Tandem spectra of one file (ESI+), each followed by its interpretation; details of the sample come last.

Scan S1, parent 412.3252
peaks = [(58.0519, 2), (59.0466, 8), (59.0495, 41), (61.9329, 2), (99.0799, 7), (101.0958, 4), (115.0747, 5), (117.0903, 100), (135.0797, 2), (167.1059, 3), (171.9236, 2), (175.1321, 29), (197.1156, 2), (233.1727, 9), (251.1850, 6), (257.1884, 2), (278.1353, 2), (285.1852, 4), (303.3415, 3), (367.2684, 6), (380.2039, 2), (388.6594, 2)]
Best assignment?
C20H46NO7+; most likely C20H42O7 as [M+NH4]+. No structure assigned. Estimated probability 0.86. Retention 5.8 min.
Structure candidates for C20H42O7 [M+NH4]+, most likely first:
  CCOC(C)COC(C)COC(C)COC(C)COC(C)COC(C)CO (0.34)
  CCOCC(C)OCC(C)OCC(C)OCC(C)OCC(C)OCC(C)O (0.25)
  none of these (0.41)
Fragment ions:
  59.0495: C3H7O+
  99.0799: C6H11O+
  115.0747: C6H11O2+
  117.0903: C6H13O2+
  175.1321: C9H19O3+
  251.1850: C12H27O5+ (loss of C8H19NO2)
  367.2684: C18H39O7+ (loss of C2H7N)

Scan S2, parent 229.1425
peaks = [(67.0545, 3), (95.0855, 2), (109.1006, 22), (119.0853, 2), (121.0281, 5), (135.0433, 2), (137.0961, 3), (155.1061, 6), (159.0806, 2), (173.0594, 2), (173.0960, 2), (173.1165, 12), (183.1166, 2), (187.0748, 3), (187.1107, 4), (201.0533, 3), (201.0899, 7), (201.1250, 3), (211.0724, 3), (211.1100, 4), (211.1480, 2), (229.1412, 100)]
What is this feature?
C12H21O4+; most likely C12H20O4 as [M+H]+. No structure assigned. Estimated probability 0.71. Retention 5.9 min.
Fragment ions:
  67.0545: C5H7+ (loss of C7H14O4)
  95.0855: C7H11+ (loss of C5H10O4)
  109.1006: C8H13+ (loss of C4H8O4)
  119.0853: C9H11+ (loss of C3H10O4)
  121.0281: C7H5O2+ (loss of C5H16O2)
  137.0961: C9H13O+ (loss of C3H8O3)
  155.1061: C9H15O2+ (loss of C3H6O2)
  159.0806: C11H11O+ (loss of CH10O3)
  173.1165: C9H17O3+ (loss of C3H4O)
  229.1412: precursor

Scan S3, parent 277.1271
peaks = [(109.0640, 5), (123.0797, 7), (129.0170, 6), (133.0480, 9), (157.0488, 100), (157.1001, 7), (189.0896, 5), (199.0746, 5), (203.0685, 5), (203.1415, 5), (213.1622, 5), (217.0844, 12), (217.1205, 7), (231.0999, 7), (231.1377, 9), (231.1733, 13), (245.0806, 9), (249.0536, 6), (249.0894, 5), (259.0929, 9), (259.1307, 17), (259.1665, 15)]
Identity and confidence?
Tentatively Triethyl citrate, CCOC(=O)CC(O)(CC(=O)OCC)C(=O)OCC (C12H20O7, [M+H]+). Estimated probability 0.58. Retention 6.0 min.
Structure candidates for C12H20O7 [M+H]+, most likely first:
  Triethyl citrate, CCOC(=O)CC(O)(CC(=O)OCC)C(=O)OCC (0.58)
  triethyl 1-hydroxypropane-1,2,3-tricarboxylate, CCOC(=O)CC(C(=O)OCC)C(O)C(=O)OCC (0.06)
  none of these (0.36)
Fragment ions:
  109.0640: C7H9O+ (loss of C5H12O6)
  123.0797: C8H11O+ (loss of C4H10O6)
  129.0170: C5H5O4+ (loss of C7H16O3)
  133.0480: C5H9O4+ (loss of C7H12O3)
  157.0488: C7H9O4+ (loss of C5H12O3)

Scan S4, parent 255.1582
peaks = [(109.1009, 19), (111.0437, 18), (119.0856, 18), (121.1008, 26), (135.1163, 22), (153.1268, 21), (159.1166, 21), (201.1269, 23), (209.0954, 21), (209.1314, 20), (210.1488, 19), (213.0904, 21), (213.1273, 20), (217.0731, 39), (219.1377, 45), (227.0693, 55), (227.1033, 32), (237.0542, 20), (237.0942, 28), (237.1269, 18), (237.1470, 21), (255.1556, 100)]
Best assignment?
C14H23O4+; most likely C14H22O4 as [M+H]+. No structure assigned. Retention 6.1 min.

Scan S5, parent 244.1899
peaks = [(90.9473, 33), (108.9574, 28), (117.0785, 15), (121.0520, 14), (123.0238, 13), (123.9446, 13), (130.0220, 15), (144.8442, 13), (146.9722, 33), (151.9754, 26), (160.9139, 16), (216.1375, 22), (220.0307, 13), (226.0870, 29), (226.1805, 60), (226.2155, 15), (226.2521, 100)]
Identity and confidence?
The ion is C13H26NO3+. A better scan would help confirm this. Retention 6.4 min.

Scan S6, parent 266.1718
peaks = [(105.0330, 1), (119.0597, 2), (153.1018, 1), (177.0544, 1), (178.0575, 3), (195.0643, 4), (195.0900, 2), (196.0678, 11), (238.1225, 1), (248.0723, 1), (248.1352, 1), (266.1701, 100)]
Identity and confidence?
Tentative composition C13H25NNaO3+. This ion alone may not settle the call. Retention 6.4 min.

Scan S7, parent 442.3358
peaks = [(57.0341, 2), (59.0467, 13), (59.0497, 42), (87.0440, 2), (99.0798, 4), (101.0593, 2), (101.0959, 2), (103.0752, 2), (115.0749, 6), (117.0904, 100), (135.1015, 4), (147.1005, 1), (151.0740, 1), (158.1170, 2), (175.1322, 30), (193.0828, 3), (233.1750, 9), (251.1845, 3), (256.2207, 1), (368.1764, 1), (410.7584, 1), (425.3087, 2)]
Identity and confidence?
Tentatively PPG (7), CC(O)COC(C)COC(C)COC(C)COC(C)COC(C)COC(C)CO (C21H44O8, [M+NH4]+). Class: Organooxygen compounds. Estimated probability 0.50. Retention 6.4 min.
Structure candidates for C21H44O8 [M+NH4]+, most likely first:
  PPG (7), CC(O)COC(C)COC(C)COC(C)COC(C)COC(C)COC(C)CO (0.50)
  CC(O)COCC(C)OCC(C)OCC(C)OCC(C)OCC(C)OCC(C)O (0.06)
  none of these (0.44)
Fragment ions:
  59.0497: C3H7O+
  99.0798: C6H11O+
  115.0749: C6H11O2+
  117.0904: C6H13O2+
  175.1322: C9H19O3+

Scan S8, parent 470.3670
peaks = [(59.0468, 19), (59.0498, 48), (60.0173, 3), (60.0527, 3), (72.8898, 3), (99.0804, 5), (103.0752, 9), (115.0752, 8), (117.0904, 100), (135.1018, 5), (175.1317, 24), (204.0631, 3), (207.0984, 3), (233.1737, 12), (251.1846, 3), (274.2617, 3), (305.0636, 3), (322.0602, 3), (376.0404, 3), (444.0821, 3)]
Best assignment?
C23H52NO8+; most likely C23H48O8 as [M+NH4]+. No structure assigned. Class: Organooxygen compounds. A better scan would help confirm this. Estimated probability 0.91. Retention 6.5 min.
Structure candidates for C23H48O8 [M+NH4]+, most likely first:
  CCOCC(C)OCC(C)OCC(C)OCC(C)OCC(C)OCC(C)OCC(C)O (0.17)
  CCOC(C)COC(C)COC(C)COC(C)COC(C)COC(C)COC(C)CO (0.16)
  none of these (0.67)
Fragment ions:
  59.0498: C3H7O+
  99.0804: C6H11O+
  103.0752: C5H11O2+
  115.0752: C6H11O2+
  117.0904: C6H13O2+
  135.1018: C6H15O3+
  175.1317: C9H19O3+
  233.1737: C12H25O4+

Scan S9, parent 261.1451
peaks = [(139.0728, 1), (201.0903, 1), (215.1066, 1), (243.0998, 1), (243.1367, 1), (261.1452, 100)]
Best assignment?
The ion is C14H22NaO3+. This ion alone may not settle the call. Retention 6.6 min.

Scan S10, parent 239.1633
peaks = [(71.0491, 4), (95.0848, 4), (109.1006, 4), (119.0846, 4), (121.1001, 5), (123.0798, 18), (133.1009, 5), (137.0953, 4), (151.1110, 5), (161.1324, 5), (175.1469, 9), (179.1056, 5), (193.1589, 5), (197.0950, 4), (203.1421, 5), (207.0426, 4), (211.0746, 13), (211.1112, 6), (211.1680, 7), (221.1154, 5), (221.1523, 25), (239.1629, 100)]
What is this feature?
C14H23O3+; most likely C14H22O3 as [M+H]+. No structure assigned. Estimated probability 0.78. Retention 6.7 min.
Fragment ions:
  71.0491: C4H7O+ (loss of C10H16O2)
  95.0848: C7H11+ (loss of C7H12O3)
  109.1006: C8H13+ (loss of C6H10O3)
  119.0846: C9H11+ (loss of C5H12O3)
  121.1001: C9H13+ (loss of C5H10O3)
  123.0798: C8H11O+ (loss of C6H12O2)
  133.1009: C10H13+ (loss of C4H10O3)
  137.0953: C9H13O+ (loss of C5H10O2)
  151.1110: C10H15O+ (loss of C4H8O2)
  161.1324: C12H17+ (loss of C2H6O3)
  175.1469: C13H19+ (loss of CH2O2 + H2O)
  179.1056: C11H15O2+ (loss of C3H8O)
  203.1421: C14H19O+ (loss of 2 H2O)
  211.1680: C13H23O2+ (loss of CO)
  221.1523: C14H21O2+ (loss of H2O)
  239.1629: precursor

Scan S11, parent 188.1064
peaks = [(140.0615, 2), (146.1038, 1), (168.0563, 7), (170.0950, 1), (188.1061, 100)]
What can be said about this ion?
Tentative composition C12H14NO+. Retention 6.7 min.

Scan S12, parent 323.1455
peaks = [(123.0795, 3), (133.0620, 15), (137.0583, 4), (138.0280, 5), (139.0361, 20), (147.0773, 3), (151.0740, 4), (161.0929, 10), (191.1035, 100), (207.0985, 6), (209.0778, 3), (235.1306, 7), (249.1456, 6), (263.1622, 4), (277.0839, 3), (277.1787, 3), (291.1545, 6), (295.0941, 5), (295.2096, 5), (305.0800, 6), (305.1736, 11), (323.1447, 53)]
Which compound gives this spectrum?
C15H24NaO6+; most likely C15H24O6 as [M+Na]+. No structure assigned. Estimated probability 0.84. Retention 6.7 min.
Fragment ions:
  133.0620: C7H10NaO+ (loss of C8H14O5)
  139.0361: C5H8NaO3+ (loss of C10H16O3)
  161.0929: C9H14NaO+ (loss of C6H10O5)
  191.1035: C10H16NaO2+ (loss of C5H8O4)
  207.0985: C10H16NaO3+ (loss of C5H8O3)
  249.1456: C13H22NaO3+ (loss of C2H2O3)
  323.1447: precursor

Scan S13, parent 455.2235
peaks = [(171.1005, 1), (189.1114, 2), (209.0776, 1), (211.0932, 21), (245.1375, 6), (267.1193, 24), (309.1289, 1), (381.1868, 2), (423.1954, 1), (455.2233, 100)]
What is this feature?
Tentative composition C21H36NaO9+. Retention 6.8 min.
Fragment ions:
  189.1114: C9H17O4+
  211.0932: C9H16NaO4+
  245.1375: C12H21O5+
  267.1193: C12H20NaO5+ (loss of C9H16O4)
  381.1868: C18H30NaO7+ (loss of C3H6O2)
  455.2233: precursor

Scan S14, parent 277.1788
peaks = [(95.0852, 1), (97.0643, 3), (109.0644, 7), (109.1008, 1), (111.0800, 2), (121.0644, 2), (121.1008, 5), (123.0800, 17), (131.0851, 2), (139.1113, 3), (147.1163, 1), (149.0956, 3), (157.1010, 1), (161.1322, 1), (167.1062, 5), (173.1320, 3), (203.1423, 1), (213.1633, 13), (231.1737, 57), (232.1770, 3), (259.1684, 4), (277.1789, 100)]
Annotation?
Tentatively 13-Keto-8(14)-Podocarpen-18-oic acid, CC1(C(=O)O)CCCC2(C)C3CCC(=O)C=C3CCC12 (C17H24O3, [M+H]+). Estimated probability 0.59. Retention 6.9 min.
Structure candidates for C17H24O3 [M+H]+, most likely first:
  13-Keto-8(14)-Podocarpen-18-oic acid, CC1(C(=O)O)CCCC2(C)C3CCC(=O)C=C3CCC12 (0.59)
  CC1(C(=O)O)CCC2C(CCC3=CC(=O)CCC32C)C1 (0.04)
  CC(C)=C1CC(C)(C(=O)O)C23CCCC12CC(=O)CC3 (0.03)
  none of these (0.34)
Fragment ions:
  97.0643: C6H9O+ (loss of C11H16O2)
  109.0644: C7H9O+ (loss of C10H16O2)
  111.0800: C7H11O+ (loss of C10H14O2)
  121.1008: C9H13+ (loss of C8H12O3)
  123.0800: C8H11O+ (loss of C9H14O2)
  139.1113: C9H15O+ (loss of C8H10O2)
  149.0956: C10H13O+ (loss of C7H12O2)
  167.1062: C10H15O2+ (loss of C7H10O)
  173.1320: C13H17+ (loss of C4H8O3)
  213.1633: C16H21+ (loss of CH2O2 + H2O)
  231.1737: C16H23O+ (loss of CH2O2)
  259.1684: C17H23O2+ (loss of H2O)
  277.1789: precursor

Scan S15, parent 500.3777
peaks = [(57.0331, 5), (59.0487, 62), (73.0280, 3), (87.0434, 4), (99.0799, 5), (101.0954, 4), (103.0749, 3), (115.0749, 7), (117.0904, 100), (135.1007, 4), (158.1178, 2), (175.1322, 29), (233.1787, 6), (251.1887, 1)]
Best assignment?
Likely PPG (8), CC(O)COC(C)COC(C)COC(C)COC(C)COC(C)COC(C)COC(C)CO (C24H50O9, [M+NH4]+). Class: Organooxygen compounds. Estimated probability 0.71. Retention 7.1 min.
Structure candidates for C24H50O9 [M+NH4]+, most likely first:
  PPG (8), CC(O)COC(C)COC(C)COC(C)COC(C)COC(C)COC(C)COC(C)CO (0.71)
  CC(O)COC(C)COC(C)COC(C)COCC(C)OCC(C)OCC(C)OCC(C)O (0.06)
  none of these (0.23)
Fragment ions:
  57.0331: C3H5O+
  59.0487: C3H7O+
  87.0434: C4H7O2+
  99.0799: C6H11O+
  101.0954: C6H13O+
  115.0749: C6H11O2+
  117.0904: C6H13O2+
  175.1322: C9H19O3+

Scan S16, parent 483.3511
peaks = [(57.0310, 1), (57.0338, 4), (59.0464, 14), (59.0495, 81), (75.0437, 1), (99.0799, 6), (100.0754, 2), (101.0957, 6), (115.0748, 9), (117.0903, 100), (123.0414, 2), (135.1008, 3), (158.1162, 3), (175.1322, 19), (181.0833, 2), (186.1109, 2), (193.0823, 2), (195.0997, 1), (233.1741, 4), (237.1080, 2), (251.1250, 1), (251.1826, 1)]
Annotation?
Tentatively PPG (8), CC(O)COC(C)COC(C)COC(C)COC(C)COC(C)COC(C)COC(C)CO (C24H50O9, [M+H]+). Class: Organooxygen compounds. Estimated probability 0.68. Retention 7.1 min.
Structure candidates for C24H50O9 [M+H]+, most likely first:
  PPG (8), CC(O)COC(C)COC(C)COC(C)COC(C)COC(C)COC(C)COC(C)CO (0.68)
  none of these (0.32)
Fragment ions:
  57.0338: C3H5O+
  59.0495: C3H7O+
  99.0799: C6H11O+
  101.0957: C6H13O+
  115.0748: C6H11O2+
  117.0903: C6H13O2+
  175.1322: C9H19O3+

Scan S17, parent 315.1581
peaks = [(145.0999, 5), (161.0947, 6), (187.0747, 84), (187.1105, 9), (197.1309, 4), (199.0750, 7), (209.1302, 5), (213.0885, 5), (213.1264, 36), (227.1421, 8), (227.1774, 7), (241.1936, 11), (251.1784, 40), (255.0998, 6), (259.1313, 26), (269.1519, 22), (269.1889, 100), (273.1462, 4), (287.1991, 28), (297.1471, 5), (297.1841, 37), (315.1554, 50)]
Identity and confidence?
C19H23O4+; most likely C19H22O4 as [M+H]+. No structure assigned. Retention 7.3 min.

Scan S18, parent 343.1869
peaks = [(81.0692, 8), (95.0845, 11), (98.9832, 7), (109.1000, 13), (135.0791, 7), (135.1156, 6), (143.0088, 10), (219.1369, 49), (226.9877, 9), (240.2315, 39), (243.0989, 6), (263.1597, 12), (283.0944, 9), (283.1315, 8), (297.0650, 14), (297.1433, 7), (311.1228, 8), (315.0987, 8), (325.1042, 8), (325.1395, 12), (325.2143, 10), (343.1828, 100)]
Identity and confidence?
By mass alone: 81.0692 C6H9+. Retention 7.3 min.

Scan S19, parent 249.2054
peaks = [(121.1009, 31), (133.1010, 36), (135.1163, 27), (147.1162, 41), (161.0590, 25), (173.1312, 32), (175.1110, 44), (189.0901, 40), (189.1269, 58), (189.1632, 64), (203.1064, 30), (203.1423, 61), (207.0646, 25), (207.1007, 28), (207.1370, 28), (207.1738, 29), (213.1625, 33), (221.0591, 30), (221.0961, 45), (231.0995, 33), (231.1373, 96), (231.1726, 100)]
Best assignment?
Tentative composition C13H29O4+. This spectrum alone may not be enough to confirm it. Retention 7.3 min.

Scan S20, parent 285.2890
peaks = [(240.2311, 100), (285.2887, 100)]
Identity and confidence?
C17H37N2O+; most likely C17H36N2O as [M+H]+. No structure assigned. A better scan would help confirm this. Estimated probability 0.83. Retention 7.4 min.
Structure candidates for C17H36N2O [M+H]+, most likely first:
  N-[3-(Dimethylamino)propyl]dodecanamide, CCCCCCCCCCCC(=O)NCCCN(C)C (0.46)
  N-[2-(dimethylamino)ethyl]tridecanamide, CCCCCCCCCCCCC(=O)NCCN(C)C (0.09)
  none of these (0.45)
Fragment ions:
  240.2311: C15H30NO+ (loss of C2H7N)
  285.2887: precursor

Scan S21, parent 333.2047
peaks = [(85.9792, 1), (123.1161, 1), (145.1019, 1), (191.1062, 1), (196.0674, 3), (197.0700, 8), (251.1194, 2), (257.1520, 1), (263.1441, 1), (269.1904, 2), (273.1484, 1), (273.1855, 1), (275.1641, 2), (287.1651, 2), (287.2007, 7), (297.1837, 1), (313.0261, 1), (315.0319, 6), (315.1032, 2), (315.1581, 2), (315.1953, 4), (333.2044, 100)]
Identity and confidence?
The ion is C20H29O4+. Retention 7.6 min.

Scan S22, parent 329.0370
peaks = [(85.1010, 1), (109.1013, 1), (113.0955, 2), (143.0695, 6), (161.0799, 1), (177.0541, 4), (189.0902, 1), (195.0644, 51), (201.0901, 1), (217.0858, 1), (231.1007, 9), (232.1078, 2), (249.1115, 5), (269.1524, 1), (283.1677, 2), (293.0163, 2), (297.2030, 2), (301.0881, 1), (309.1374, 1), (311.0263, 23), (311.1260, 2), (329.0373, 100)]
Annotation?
C14H18BrO4+; most likely C14H17BrO4 as [M+H]+. No structure assigned. Estimated probability 0.85. Retention 7.6 min.
Structure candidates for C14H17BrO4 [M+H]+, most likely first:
  COc1cc2c(cc1C(C)=O)C(O)C(Br)C(C)(C)O2 (0.43)
  none of these (0.57)
Fragment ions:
  143.0695: C7H11O3+ (loss of C7H7BrO)
  177.0541: C10H9O3+ (loss of C4H9BrO)
  195.0644: C10H11O4+ (loss of C4H7Br)
  231.1007: C14H15O3+ (loss of H3BrO)
  249.1115: C14H17O4+ (loss of HBr)
  311.0263: C14H16BrO3+ (loss of H2O)
  329.0373: precursor

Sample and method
Source given for the study: environmental samples
Instrument: LTQ Orbitrap Elite
Preparation in this study: Water extracted by PPL solid-phase extraction; aerosol collected on quartz fiber filters and extracted; LC-MS/MS in positive mode on LTQ Orbitrap Elite.
Sample metadata: material: aerosol; latitude and longitude as deposited: 32.54 N, 117.12 W; method: LC-MS/MS positive mode, LTQ Orbitrap Elite; site: Border Field; setting: coastal air
Dataset: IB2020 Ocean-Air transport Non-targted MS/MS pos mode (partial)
